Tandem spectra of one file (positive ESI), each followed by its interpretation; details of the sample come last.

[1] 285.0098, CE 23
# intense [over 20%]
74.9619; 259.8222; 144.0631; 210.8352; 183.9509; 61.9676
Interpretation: Likely inorganic or metal-containing ion. The spectrum may be mixed. Elutes at 29.2 min.

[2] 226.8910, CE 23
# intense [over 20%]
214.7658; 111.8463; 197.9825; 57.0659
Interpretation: Likely inorganic or metal-containing ion. The spectrum may be mixed. Elutes at 28.6 min.

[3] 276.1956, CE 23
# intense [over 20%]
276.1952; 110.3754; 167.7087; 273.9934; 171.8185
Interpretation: Ion formula probably C17H26NO2+. A better scan would help confirm this. Some main peaks are unassigned, so the spectrum may be mixed. Elutes at 29.1 min.

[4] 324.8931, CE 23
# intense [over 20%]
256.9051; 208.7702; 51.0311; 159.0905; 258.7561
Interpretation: Likely inorganic or metal-containing ion. Elutes at 29.8 min.

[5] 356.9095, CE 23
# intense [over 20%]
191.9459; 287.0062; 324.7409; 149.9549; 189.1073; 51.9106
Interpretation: Likely inorganic or metal-containing ion. The spectrum may be mixed. Elutes at 28.4 min.

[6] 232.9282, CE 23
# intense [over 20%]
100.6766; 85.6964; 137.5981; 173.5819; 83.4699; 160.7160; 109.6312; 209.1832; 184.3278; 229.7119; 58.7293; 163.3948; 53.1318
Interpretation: Ion formula probably C5H3ClNaO5S+. Another ion of the same compound would help confirm this. Some main peaks are unassigned, so the spectrum may be mixed. The spectrum may be mixed. Elutes at 29.9 min.

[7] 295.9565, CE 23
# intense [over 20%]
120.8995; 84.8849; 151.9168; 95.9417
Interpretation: Likely inorganic or metal-containing ion. Elutes at 28.3 min.

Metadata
Sample origin: Homo sapiens
MS platform: Thermo Orbitrap Exploris 240
Preparation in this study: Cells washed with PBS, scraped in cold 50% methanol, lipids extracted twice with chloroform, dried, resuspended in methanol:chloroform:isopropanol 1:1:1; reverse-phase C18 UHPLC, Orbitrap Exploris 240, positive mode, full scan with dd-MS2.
Material: cultured fibroblast cells
Treatment: HCMV infection (TB40/E-GFP)
Strain: HFF-hTERT fibroblasts
Time: 48 hours post infection
Sample: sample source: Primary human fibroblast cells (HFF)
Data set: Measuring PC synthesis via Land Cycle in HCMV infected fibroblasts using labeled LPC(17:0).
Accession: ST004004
